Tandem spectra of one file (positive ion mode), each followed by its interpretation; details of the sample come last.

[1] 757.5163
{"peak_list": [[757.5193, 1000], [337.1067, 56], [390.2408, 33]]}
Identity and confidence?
Tentative composition C43H75NaO7P+. This ion alone may not settle the call. Eluted at 562 s.

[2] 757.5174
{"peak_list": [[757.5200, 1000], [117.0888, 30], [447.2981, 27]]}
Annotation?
Tentative composition C42H75N2NaO6P+. This ion alone may not settle the call. Eluted at 563 s.

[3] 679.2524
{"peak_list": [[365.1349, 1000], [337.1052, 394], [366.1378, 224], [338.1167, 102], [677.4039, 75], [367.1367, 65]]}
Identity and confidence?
Ranked ion formulas (unconfirmed): C40H39O10+ 0.16. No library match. Eluted at 592 s.

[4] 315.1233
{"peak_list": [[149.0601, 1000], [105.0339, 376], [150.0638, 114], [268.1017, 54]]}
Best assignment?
[M+H]+ of C18H18O5; probably Diethylene glycol dibenzoate, O=C(OCCOCCOC(=O)c1ccccc1)c1ccccc1 or a near isomer. Eluted at 593 s.
Possible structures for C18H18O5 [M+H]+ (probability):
Diethylene glycol dibenzoate, O=C(OCCOCCOC(=O)c1ccccc1)c1ccccc1: 0.42
other: 0.58
Peaks:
m/z 105.0339 C7H5O+
m/z 149.0601 C9H9O2+

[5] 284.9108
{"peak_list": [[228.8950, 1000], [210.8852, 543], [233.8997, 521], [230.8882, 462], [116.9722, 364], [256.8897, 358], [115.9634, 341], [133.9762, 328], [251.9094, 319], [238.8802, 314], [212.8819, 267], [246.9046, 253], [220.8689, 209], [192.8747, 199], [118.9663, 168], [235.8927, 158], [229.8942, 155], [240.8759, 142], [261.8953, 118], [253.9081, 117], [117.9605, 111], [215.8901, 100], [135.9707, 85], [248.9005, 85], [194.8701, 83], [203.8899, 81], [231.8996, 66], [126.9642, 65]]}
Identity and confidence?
Likely inorganic or metal-containing ion. Eluted at 617 s.

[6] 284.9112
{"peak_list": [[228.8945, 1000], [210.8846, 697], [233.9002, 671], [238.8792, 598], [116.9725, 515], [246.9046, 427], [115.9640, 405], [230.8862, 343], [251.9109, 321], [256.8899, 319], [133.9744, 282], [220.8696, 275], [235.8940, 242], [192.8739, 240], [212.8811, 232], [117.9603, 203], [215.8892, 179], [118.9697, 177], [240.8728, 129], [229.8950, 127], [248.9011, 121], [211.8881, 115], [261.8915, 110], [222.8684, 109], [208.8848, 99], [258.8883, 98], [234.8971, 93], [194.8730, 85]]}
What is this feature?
Likely inorganic or metal-containing ion. Eluted at 648 s.

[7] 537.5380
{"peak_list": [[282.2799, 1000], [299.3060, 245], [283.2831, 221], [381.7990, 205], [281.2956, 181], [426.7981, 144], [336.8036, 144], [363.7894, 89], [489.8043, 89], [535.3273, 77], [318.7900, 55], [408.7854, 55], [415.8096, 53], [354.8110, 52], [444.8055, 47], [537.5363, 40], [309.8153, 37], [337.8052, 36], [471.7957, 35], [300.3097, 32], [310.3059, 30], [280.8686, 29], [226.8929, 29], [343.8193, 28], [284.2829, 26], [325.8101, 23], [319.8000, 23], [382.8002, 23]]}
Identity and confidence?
Tentatively N-[2-(hexadecanoylamino)ethyl]hexadecanamide, CCCCCCCCCCCCCCCC(=O)NCCNC(=O)CCCCCCCCCCCCCCC or a related isomer (C34H68N2O2, [M+H]+). Likely class: Fatty Acyls. Eluted at 677 s.
Possible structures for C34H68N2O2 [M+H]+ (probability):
N-[2-(hexadecanoylamino)ethyl]hexadecanamide, CCCCCCCCCCCCCCCC(=O)NCCNC(=O)CCCCCCCCCCCCCCC: 0.65
other: 0.35
Peaks:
m/z 281.2956 C18H37N2+
m/z 282.2799 C18H36NO+
m/z 299.3060 C18H39N2O+
m/z 537.5363 precursor

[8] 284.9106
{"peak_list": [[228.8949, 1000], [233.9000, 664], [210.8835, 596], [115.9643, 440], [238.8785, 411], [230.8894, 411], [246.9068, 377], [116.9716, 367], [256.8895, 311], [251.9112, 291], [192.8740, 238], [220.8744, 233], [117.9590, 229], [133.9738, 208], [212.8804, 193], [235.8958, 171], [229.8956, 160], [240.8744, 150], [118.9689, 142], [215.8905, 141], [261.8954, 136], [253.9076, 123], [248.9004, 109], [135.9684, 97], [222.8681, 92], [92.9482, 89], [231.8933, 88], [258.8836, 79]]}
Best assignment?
Likely inorganic or metal-containing ion. Eluted at 678 s.

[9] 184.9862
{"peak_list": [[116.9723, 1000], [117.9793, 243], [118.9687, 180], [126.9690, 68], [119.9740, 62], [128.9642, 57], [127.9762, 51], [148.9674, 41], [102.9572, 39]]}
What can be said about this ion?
Likely inorganic or metal-containing ion. Eluted at 703 s.

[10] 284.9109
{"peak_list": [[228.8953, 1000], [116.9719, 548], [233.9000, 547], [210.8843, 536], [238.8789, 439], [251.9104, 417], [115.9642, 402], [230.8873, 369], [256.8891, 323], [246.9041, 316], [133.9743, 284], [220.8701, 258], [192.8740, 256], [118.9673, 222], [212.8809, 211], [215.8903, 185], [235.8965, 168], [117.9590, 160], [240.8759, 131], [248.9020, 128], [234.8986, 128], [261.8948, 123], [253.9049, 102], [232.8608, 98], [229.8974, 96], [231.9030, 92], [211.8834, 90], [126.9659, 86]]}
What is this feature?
Likely inorganic or metal-containing ion. Eluted at 712 s.

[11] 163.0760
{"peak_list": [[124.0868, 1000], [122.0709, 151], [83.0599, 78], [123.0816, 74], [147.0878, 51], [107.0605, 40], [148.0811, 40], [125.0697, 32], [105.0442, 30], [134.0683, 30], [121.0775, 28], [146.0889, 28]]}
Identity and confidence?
Tentative composition C10H11O2+. Much of the strong signal is not assigned to this ion. Eluted at 728 s.

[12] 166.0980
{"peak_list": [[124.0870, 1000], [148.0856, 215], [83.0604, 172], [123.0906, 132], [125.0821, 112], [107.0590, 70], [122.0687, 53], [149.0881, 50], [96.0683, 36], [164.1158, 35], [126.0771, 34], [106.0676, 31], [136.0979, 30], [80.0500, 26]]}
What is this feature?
C8H12N3O+; most likely C8H11N3O as [M+H]+. No structure assigned. A better scan would help confirm this. Eluted at 729 s.
Possible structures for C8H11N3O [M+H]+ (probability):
N-(2,5-dimethylpyrimidin-4-yl)acetamide, CC(=O)Nc1nc(C)ncc1C (in silico): 0.07
CC(=O)Nc1cnc(C)nc1C (in silico): 0.03
CC(=O)Nc1nc(C)cnc1C (in silico): 0.03
other: 0.87
Peaks:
m/z 83.0604 C4H7N2+
m/z 107.0590 C6H7N2+
m/z 123.0906 C7H11N2+
m/z 124.0870 C6H10N3+
m/z 148.0856 C8H10N3+

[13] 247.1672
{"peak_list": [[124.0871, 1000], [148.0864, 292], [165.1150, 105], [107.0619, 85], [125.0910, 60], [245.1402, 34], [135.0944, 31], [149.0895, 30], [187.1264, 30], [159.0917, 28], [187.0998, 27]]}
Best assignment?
Tentative composition C12H19N6+. Eluted at 731 s.
Peaks:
m/z 107.0619 C6H7N2+
m/z 124.0871 C6H10N3+
m/z 148.0864 C8H10N3+
m/z 165.1150 C8H13N4+

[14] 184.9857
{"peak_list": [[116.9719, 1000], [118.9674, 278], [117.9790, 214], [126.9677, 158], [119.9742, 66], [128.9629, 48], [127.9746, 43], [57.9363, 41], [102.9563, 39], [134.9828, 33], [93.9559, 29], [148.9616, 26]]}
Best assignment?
Likely inorganic or metal-containing ion. Eluted at 732 s.

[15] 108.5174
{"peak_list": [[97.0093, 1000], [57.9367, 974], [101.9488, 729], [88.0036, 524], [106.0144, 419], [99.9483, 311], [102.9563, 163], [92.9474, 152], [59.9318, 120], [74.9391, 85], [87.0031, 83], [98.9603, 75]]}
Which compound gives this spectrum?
Likely inorganic or metal-containing ion. A better scan would help confirm this. Eluted at 733 s.

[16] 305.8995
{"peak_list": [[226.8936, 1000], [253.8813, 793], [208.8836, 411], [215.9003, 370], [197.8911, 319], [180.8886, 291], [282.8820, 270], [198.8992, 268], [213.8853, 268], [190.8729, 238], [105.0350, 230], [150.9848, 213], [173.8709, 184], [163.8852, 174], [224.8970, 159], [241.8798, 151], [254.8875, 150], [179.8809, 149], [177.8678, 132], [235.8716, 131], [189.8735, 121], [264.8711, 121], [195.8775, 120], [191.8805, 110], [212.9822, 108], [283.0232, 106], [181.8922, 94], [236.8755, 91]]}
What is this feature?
Likely inorganic or metal-containing ion. Eluted at 742 s.

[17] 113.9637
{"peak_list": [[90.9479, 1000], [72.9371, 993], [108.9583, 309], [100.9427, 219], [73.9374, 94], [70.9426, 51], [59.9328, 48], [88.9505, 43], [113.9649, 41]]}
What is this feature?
Likely inorganic or metal-containing ion. Eluted at 743 s.

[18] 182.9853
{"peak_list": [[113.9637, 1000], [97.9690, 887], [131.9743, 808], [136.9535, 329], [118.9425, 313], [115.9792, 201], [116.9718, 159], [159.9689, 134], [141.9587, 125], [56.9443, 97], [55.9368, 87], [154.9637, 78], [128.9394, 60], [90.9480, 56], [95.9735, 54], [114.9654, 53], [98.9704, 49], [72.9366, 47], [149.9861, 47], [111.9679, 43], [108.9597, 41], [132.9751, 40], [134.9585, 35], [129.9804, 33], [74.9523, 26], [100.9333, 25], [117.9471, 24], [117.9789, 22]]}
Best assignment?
Likely inorganic or metal-containing ion. Eluted at 745 s.

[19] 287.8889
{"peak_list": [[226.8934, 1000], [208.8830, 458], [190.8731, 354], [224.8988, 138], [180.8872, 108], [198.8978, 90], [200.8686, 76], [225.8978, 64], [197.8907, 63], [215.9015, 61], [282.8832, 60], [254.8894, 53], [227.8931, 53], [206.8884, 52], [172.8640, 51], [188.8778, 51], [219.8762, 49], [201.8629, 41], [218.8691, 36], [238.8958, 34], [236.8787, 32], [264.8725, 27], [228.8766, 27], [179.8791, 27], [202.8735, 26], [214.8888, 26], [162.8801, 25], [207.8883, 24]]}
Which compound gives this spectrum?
Likely inorganic or metal-containing ion. Eluted at 746 s.

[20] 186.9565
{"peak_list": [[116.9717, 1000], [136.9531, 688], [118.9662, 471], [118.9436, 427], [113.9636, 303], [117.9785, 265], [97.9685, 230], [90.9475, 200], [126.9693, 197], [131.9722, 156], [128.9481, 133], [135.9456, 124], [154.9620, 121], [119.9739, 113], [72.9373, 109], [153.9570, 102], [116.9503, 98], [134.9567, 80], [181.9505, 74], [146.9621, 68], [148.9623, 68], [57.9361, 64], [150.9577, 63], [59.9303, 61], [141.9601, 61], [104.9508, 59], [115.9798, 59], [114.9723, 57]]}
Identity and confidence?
Likely inorganic or metal-containing ion. Eluted at 747 s.

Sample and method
Mass spectrometer: maXis
Preparation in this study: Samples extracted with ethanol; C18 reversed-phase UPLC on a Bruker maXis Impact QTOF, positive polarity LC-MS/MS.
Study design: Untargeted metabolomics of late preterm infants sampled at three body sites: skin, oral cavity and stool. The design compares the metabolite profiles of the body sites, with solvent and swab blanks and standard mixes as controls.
Material: standard mix
Method: C18 RP-UPLC maXis Impact positive mode
Run type: standard
MassIVE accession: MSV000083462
